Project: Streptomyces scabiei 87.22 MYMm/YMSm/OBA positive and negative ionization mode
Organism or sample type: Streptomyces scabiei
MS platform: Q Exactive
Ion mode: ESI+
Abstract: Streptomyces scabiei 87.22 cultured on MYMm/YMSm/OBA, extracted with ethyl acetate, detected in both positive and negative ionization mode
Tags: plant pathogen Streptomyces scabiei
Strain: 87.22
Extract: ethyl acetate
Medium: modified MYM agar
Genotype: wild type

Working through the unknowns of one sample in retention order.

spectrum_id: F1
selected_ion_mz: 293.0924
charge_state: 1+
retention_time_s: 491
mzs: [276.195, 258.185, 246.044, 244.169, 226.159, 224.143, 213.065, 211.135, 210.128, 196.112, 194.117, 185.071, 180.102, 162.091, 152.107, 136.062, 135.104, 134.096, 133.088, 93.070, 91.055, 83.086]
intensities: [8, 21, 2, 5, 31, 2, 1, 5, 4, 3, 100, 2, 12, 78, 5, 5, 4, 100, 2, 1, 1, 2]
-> No formula scored well. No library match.

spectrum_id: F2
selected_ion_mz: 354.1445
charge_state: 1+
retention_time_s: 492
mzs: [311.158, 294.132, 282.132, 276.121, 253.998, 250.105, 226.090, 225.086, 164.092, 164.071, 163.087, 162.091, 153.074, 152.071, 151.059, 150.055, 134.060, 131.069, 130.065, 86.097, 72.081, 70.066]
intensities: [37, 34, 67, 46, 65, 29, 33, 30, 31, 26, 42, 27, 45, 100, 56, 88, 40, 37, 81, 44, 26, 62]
label: [null, null, null, null, null, null, null, null, null, "C9H10NO2+", "C9H11N2O+", "C10H12NO+", null, "C8H10NO2+", null, "C8H8NO2+", "C8H8NO+", null, "C9H8N+", "C5H12N+", "C4H10N+", "C4H8N+"]
-> Ion formula probably C19H20N3O4+. This ion alone may not settle the call.

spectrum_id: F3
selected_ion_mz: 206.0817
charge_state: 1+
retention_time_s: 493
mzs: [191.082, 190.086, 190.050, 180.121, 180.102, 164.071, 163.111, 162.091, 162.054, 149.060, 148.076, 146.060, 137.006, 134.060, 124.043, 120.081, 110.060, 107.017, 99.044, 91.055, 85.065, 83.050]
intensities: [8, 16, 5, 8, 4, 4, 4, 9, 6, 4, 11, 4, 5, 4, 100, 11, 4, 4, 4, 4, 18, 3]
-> Likely calcium adduct ion: CaC6H15N4Na+.

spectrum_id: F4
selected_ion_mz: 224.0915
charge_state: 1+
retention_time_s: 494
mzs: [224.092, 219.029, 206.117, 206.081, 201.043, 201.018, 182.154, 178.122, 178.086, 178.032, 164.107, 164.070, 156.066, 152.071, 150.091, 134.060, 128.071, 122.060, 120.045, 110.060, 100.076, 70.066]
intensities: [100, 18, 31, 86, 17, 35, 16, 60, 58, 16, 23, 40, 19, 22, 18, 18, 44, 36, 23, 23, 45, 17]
label: ["C11H14NO4+ (precursor)", null, null, "C11H12NO3+ (H2O lost)", null, null, null, null, "C10H12NO2+ (CH2O2 lost)", null, null, "C9H10NO2+ (C2H4O2 lost)", "C7H10NO3+ (C4H4O lost)", "C8H10NO2+ (C3H4O2 lost)", "C9H12NO+ (C2H2O3 lost)", "C8H8NO+ (C3H6O3 lost)", "C6H10NO2+ (C5H4O2 lost)", "C7H8NO+", "C7H6NO+", "C6H8NO+", "C5H10NO+", "C4H8N+"]
-> Ion C11H14NO4+, likely [M+H]+ of C11H13NO4; structure open.

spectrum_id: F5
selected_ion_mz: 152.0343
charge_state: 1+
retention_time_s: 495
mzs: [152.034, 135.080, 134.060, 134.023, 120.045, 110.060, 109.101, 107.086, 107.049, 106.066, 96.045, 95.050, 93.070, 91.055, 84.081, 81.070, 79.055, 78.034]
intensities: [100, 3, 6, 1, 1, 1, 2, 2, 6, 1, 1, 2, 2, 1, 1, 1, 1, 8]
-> Mass differences fit C2H2O3 to 78.034. Fragments with one fitting formula: 96.045 C5H6NO+. No formula scored well. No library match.

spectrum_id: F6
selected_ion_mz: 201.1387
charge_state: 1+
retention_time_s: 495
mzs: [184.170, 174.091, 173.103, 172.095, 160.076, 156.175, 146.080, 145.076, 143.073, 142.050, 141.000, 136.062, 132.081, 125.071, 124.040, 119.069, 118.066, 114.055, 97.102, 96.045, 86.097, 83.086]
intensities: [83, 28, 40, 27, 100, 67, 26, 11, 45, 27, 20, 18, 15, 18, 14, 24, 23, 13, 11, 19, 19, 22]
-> Mass differences fit C4H8 to 145.076. Fragments with one fitting formula: 145.076 C9H9N2+, 132.081 C9H10N+, 118.066 C8H8N+, 97.102 C7H13+, 86.097 C5H12N+, 83.086 C6H11+. No formula scored well. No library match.

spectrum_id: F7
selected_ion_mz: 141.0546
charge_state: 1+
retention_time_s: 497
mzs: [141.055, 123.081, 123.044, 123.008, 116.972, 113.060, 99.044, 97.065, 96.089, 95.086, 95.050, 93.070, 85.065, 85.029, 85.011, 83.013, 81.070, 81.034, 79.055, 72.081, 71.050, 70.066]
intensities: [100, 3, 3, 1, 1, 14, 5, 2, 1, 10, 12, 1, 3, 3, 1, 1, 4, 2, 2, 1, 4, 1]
label: ["C7H9O3+ (precursor)", null, "C7H7O2+ (H2O lost)", null, null, "C6H9O2+ (CO lost)", "C5H7O2+ (C2H2O lost)", "C6H9O+ (CO2 lost)", null, null, "C6H7O+ (CH2O2 lost)", null, "C5H9O+ (C2O2 lost)", "C4H5O2+ (C3H4O lost)", null, "C4H3O2+ (C3H6O lost)", null, "C5H5O+ (C2H4O2 lost)", "C6H7+ (CH2O3 lost)", null, "C4H7O+ (C3H2O2 lost)", null]
-> Ion C7H9O3+, likely [M+H]+ of C7H8O3; structure open.

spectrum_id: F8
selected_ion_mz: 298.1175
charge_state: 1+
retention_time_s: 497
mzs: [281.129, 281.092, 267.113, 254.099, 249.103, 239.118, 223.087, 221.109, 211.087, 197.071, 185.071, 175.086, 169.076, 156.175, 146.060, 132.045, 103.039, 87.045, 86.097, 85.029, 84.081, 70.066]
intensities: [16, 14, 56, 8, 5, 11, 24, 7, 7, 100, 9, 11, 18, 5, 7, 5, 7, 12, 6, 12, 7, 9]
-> Likely calcium adduct ion: CaC10H23N2O4Na+.

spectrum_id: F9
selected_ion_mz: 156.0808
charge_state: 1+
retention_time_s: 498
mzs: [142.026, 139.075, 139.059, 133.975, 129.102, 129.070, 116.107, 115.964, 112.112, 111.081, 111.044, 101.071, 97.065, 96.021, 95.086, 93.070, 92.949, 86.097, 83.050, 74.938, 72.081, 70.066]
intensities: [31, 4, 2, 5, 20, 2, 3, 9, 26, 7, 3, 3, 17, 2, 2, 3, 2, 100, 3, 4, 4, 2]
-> No formula scored well. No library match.

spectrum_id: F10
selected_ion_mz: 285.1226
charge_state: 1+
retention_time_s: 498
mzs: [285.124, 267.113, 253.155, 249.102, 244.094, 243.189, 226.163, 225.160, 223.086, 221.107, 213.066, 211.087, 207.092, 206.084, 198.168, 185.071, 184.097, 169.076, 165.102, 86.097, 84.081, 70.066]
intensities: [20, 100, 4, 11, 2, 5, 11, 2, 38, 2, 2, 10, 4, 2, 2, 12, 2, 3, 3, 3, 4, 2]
label: ["C16H17N2O3+ (precursor)", "C16H15N2O2+ (H2O lost)", null, "C16H13N2O+ (2 H2O lost)", null, null, null, null, "C14H11N2O+ (C2H6O2 lost)", null, null, "C13H11N2O+ (C3H6O2 lost)", null, null, null, "C11H9N2O+", null, null, null, null, null, null]
-> Ion C16H17N2O3+, likely [M+H]+ of C16H16N2O3; structure open.
Possible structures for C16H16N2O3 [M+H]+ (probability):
  0.30 Fusarindole D, O=C(CCC(O)CO)c1nccc2c1[nH]c1ccccc12
  0.09 Fusarindole E, O=C(c1nccc2c1[nH]c1ccccc12)C(O)CCCO
  0.61 none of these

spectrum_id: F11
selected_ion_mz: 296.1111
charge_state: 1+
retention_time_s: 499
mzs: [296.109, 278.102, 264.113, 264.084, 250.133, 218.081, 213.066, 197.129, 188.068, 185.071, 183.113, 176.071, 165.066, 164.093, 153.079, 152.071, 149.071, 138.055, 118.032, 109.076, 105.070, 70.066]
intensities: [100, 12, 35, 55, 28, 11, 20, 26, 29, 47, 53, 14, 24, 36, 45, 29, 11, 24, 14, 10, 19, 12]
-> Mass differences fit CH4O to 264.084. Fragments with one fitting formula: 164.093 C7H10N5+, 152.071 C8H10NO2+, 149.071 C8H9N2O+, 138.055 C7H8NO2+, 109.076 C6H9N2+, 105.070 C8H9+. No formula scored well. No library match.

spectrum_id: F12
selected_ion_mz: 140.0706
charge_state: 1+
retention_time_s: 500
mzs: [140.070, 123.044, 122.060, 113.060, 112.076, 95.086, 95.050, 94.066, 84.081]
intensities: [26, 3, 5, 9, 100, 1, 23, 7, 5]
label: ["C7H10NO2+ (precursor)", null, "C7H8NO+ (H2O lost)", "C6H9O2+ (HCN lost)", "C6H10NO+ (CO lost)", null, "C6H7O+ (CH3NO lost)", "C6H8N+ (CH2O2 lost)", "C5H10N+ (C2O2 lost)"]
-> The ion is C7H10NO2+. This scan alone may not settle the call.

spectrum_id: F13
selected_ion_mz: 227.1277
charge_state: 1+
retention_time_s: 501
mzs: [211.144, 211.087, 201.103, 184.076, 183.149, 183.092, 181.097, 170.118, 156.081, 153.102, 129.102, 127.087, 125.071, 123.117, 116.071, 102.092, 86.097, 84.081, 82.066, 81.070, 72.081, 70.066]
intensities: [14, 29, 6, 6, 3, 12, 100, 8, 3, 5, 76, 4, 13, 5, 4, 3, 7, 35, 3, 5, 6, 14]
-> Fragments with one fitting formula: 170.118 C9H16NO2+, 86.097 C5H12N+, 84.081 C5H10N+. No formula scored well. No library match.

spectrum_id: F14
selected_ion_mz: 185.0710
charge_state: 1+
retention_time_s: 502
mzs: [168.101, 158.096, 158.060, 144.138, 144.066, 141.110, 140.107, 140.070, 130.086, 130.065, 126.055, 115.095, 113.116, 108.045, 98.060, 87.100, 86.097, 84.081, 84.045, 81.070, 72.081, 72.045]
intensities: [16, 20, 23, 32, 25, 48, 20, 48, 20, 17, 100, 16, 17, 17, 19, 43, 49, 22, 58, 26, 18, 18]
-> Mass differences fit HCN to 158.060. Fragments with one fitting formula: 130.065 C9H8N+, 84.045 C4H6NO+, 81.070 C6H9+. No formula scored well. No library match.

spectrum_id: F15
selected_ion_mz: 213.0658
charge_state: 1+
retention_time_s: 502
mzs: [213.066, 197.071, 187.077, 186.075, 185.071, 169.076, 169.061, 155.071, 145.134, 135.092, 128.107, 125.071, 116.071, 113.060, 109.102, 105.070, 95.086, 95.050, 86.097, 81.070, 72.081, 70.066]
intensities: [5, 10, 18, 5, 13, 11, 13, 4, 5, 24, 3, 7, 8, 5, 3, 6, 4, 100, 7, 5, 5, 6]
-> Ion formula probably C12H9N2O2+. The call may need more than this one scan.

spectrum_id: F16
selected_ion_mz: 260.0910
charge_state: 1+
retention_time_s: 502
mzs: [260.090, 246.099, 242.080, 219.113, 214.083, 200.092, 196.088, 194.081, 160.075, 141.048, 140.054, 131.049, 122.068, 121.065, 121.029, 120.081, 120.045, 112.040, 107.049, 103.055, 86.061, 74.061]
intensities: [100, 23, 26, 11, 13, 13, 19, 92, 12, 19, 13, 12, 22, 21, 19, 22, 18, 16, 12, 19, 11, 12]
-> Mass differences fit H2O to 242.080, C5H7NO3 to 131.049. Formula candidates: C14H14NO4+ (score 0.78, explains 53%). The first would be C14H13NO4 as [M+H]+. Assuming C14H14NO4+: assigned ions: 194.081 C10H12NO3+, 160.075 C10H10NO+, 131.049 C9H7O+, 121.065 C8H9O+, 121.029 C7H5O2+, 120.081 C8H10N+, 120.045 C7H6NO+, 112.040 C5H6NO2+, 107.049 C7H7O+, 103.055 C8H7+, 86.061 C4H8NO+, 74.061 C3H8NO+. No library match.

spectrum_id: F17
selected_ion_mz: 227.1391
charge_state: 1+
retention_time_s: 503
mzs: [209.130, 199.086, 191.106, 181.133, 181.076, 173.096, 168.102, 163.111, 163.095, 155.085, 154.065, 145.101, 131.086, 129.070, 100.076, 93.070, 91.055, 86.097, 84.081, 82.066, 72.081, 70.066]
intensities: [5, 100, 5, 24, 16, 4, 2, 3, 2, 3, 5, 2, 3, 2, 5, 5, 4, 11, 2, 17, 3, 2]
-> The ion is C11H19N2O3+. This scan alone may not settle the call.

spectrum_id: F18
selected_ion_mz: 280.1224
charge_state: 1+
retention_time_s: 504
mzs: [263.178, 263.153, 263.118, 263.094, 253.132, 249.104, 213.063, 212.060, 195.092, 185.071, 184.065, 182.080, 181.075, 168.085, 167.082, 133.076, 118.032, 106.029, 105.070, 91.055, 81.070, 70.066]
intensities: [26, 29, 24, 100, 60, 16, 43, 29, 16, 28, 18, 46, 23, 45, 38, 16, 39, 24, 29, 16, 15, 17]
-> Likely calcium adduct ion: CaC14H21N2Na+.

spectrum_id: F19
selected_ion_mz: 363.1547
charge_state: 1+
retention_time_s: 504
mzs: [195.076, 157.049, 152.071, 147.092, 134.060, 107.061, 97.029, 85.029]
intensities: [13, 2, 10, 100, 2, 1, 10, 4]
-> Formula candidates: C18H23N2O6+ (score 0.85, explains 100%). The first would be C18H22N2O6 as [M+H]+. Assuming C18H23N2O6+: assigned ions: 195.076 C9H11N2O3+, 152.071 C8H10NO2+, 147.092 C9H11N2+, 97.029 C5H5O2+. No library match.

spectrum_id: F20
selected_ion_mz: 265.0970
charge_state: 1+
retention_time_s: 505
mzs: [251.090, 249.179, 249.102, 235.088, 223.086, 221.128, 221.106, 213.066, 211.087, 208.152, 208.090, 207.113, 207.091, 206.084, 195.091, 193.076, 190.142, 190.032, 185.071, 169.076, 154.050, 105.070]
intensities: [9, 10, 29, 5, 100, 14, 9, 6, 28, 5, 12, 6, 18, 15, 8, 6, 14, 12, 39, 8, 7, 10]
label: [null, null, null, "C15H11N2O+ (CH2O lost)", "C14H11N2O+ (C2H2O lost)", null, null, "C12H9N2O2+ (C4H4 lost)", "C13H11N2O+ (C3H2O lost)", null, null, null, null, "C14H10N2+•", "C13H11N2+ (C3H2O2 lost)", "C13H9N2+ (C3H4O2 lost)", null, null, "C11H9N2O+ (C5H4O lost)", "C11H9N2+ (C5H4O2 lost)", null, "C8H9+"]
-> Ion C16H13N2O2+, likely [M+H]+ of C16H12N2O2; structure open.

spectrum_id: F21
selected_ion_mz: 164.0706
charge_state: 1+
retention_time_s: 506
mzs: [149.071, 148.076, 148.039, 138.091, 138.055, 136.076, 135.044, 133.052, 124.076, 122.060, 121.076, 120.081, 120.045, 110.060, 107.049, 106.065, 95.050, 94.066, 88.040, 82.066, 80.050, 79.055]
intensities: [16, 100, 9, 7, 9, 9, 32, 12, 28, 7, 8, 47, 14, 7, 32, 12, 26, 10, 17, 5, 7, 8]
label: [null, null, "C8H6NO2+ (CH4 lost)", null, "C7H8NO2+ (C2H2 lost)", "C8H10NO+ (CO lost)", "C8H7O2+ (CH3N lost)", "C8H7NO+•", null, "C7H8NO+ (C2H2O lost)", null, "C8H10N+ (CO2 lost)", "C7H6NO+ (C2H4O lost)", "C6H8NO+ (C3H2O lost)", "C7H7O+ (C2H3NO lost)", "C7H8N+ (C2H2O2 lost)", "C6H7O+ (C3H3NO lost)", "C6H8N+ (C3H2O2 lost)", "C3H6NO2+ (C6H4 lost)", "C5H8N+ (C4H2O2 lost)", "C5H6N+ (C4H4O2 lost)", "C6H7+ (C3H3NO2 lost)"]
-> Ion formula probably C9H10NO2+.

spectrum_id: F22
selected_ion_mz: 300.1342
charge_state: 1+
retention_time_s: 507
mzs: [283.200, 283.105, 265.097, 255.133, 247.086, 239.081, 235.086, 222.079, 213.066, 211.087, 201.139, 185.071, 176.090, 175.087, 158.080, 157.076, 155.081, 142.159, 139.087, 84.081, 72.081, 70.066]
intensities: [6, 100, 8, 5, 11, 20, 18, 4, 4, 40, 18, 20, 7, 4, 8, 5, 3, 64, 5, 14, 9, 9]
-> Fragments with one fitting formula: 157.076 C10H9N2+, 142.159 C9H20N+, 84.081 C5H10N+. No formula scored well. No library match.
